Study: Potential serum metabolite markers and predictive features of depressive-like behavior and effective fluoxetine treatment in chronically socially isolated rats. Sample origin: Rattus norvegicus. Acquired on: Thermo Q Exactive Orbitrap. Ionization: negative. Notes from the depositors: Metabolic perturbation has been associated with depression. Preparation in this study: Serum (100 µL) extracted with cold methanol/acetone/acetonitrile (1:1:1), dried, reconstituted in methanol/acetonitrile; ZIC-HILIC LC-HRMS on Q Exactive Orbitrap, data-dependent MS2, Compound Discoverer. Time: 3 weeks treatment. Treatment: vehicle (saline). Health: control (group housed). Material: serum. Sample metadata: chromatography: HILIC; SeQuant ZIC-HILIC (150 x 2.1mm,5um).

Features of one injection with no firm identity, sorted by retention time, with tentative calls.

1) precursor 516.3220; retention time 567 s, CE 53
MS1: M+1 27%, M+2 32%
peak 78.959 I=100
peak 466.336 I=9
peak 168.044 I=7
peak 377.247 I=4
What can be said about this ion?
Tentative formulas, best first: C24H52ClNO6P-, score 0.23. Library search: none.

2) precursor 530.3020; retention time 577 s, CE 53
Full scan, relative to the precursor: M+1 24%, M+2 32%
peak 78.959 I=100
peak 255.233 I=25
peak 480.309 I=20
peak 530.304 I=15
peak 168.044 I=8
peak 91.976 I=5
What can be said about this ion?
Likely the lipid LPC 16:0 (C24H50NO7P, [M+Cl]-).
Assigned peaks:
530.304 C24H50ClNO7P- (precursor)
255.233 C16H31O2-

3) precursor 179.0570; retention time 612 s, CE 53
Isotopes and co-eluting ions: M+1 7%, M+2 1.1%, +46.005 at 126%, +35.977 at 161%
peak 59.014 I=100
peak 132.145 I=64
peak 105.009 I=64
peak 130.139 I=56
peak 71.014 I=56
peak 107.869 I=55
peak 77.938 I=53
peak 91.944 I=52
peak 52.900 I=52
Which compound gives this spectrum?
Ion C7H7N4O2-, likely [M-H]- of C7H8N4O2; structure open. Much of the strong signal is not assigned to this ion.

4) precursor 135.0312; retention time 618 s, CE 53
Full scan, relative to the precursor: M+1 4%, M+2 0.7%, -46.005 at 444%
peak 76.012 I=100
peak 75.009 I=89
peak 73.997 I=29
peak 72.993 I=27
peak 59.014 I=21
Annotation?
Ion formula probably C4H7O5-.
Assigned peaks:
75.009 C2H3O3- (loss of C2H4O2)
72.993 C2HO3- (loss of C2H6O2)
59.014 C2H3O2- (loss of C2H4O3)

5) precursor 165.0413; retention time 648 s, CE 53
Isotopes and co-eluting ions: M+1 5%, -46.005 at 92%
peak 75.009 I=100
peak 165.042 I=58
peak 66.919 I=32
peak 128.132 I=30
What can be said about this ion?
Ion formula probably C6H5N4O2-. Much of the strong signal is not assigned to this ion.

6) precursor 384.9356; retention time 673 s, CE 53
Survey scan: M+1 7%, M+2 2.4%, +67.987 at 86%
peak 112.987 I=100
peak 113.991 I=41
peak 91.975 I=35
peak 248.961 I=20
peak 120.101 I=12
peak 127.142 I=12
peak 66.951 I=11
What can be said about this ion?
Likely inorganic or metal-containing ion.

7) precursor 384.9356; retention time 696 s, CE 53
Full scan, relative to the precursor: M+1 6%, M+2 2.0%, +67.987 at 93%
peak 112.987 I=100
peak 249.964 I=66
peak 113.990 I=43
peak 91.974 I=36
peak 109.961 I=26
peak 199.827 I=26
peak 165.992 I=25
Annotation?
Likely inorganic or metal-containing ion.

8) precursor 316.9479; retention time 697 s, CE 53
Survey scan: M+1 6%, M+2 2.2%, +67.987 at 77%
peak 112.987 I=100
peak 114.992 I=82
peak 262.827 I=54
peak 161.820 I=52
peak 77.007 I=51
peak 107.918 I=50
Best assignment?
Likely inorganic or metal-containing ion.

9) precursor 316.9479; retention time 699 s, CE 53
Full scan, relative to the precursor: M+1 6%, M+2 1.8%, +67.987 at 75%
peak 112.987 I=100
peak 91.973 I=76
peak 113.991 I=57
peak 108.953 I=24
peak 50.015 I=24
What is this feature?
Likely inorganic or metal-containing ion.

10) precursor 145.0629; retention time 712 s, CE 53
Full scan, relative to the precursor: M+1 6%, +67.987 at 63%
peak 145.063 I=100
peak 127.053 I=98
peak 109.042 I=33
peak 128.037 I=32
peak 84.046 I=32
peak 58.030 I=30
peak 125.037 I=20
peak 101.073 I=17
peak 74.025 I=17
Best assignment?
Ion C5H9N2O3-, likely [M-H]- of C5H10N2O3; structure open.

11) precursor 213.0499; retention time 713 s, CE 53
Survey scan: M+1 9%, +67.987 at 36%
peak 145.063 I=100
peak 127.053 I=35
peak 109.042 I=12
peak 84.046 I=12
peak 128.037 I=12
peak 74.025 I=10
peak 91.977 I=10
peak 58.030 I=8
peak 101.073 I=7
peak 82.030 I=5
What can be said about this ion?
No formula scored well. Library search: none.

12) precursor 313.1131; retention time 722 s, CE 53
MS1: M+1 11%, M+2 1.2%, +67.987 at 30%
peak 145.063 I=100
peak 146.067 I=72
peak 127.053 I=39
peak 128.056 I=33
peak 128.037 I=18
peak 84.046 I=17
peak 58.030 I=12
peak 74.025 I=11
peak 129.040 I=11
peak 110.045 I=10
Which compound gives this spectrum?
Ion formula probably C10H18N4NaO6-. This ion alone may not settle the call.
Assigned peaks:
84.046 C4H6NO-
74.025 C2H4NO2-
58.030 C2H4NO-

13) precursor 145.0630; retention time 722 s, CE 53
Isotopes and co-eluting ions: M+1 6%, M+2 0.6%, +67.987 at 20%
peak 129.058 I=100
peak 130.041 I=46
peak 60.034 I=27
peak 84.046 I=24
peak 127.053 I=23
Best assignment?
Losses from the precursor: H2O to 127.053. No formula scored well. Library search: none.

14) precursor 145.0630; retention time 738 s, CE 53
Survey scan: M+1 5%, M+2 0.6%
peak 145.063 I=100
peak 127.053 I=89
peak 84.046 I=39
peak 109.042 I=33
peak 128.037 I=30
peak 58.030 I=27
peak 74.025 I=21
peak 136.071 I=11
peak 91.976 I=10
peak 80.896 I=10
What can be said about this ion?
Ion C5H9N2O3-, likely [M-H]- of C5H10N2O3; structure open.
Ranked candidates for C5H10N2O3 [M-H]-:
Glutamine, NC(=O)CCC(N)C(=O)O 0.15
Ala-gly, CC(N)C(=O)NCC(=O)O 0.05
other 0.80
Assigned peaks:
145.063 C5H9N2O3- (precursor)
128.037 C5H6NO3- (loss of NH3)
127.053 C5H7N2O2- (loss of H2O)
84.046 C4H6NO- (loss of CH3NO2)
74.025 C2H4NO2- (loss of C3H5NO)
58.030 C2H4NO- (loss of C3H5NO2)

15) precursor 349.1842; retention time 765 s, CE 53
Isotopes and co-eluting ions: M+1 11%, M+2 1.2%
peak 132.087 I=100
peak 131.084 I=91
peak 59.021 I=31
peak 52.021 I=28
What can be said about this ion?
Ion formula C12H25N6O6-; adduct and structure open. This scan alone may not settle the call.

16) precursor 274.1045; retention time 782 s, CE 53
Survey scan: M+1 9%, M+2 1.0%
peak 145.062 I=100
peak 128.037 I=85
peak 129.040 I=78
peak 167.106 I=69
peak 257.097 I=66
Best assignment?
Ion formula probably C10H16N3O6-. This scan alone may not settle the call.

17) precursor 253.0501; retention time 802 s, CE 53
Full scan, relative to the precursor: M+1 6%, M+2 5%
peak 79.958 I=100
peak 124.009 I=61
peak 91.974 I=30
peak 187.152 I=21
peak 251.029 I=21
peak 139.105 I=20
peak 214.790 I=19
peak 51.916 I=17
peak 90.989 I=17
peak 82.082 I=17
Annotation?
Tentatively Glutaurine, NC(CCC(=O)NCCS(=O)(=O)O)C(=O)O (C7H14N2O6S, [M-H]-). This scan alone may not settle the call.
Ranked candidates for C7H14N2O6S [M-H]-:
Glutaurine, NC(CCC(=O)NCCS(=O)(=O)O)C(=O)O 0.65
other 0.35
Assigned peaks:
124.009 C2H6NO3S-

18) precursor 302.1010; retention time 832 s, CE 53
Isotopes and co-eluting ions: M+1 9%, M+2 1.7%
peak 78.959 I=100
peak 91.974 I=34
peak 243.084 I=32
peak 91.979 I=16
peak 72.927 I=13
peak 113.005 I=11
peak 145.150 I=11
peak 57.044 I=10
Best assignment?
Ion formula probably C9H21NO8P-. This ion alone may not settle the call. Much of the strong signal is not assigned to this ion.

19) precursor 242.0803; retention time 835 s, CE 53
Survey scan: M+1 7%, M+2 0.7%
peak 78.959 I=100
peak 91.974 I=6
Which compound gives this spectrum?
Ion C7H17NO6P-, likely [M-H]- of C7H18NO6P; structure open.
Assigned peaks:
78.959 O3P-

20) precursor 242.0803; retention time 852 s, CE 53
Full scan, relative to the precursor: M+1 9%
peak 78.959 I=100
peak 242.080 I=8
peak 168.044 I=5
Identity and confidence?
Ion C7H17NO6P-, likely [M-H]- of C7H18NO6P; structure open.
Assigned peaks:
242.080 C7H17NO6P- (precursor)
168.044 C4H11NO4P- (loss of C3H6O2)
78.959 O3P-

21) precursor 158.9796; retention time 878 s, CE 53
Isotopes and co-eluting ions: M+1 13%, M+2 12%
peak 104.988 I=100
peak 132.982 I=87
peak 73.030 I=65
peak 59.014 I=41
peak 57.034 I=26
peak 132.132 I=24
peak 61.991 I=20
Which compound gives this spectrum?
No formula scored well. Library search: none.

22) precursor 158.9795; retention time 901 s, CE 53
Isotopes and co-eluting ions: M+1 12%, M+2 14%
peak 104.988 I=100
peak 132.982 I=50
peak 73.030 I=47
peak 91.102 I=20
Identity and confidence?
Likely inorganic or metal-containing ion. This scan alone may not settle the call.

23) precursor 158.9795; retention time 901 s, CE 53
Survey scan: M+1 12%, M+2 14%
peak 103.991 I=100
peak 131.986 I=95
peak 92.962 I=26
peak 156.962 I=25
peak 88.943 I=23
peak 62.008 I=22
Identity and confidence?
Likely inorganic or metal-containing ion.

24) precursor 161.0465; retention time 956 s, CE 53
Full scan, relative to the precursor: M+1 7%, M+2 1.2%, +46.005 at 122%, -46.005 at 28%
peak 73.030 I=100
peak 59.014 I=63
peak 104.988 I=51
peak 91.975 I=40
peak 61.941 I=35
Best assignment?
Ion formula probably C7H5N4O-. This ion alone may not settle the call.

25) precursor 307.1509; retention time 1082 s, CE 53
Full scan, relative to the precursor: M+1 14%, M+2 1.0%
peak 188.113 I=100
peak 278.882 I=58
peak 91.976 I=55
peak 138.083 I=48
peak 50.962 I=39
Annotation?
Ion formula C12H23N2O7-; adduct and structure open. This scan alone may not settle the call.

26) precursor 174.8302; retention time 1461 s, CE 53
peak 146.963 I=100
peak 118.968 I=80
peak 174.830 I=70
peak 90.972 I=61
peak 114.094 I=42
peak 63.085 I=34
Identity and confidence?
Likely inorganic or metal-containing ion. The spectrum may be mixed.
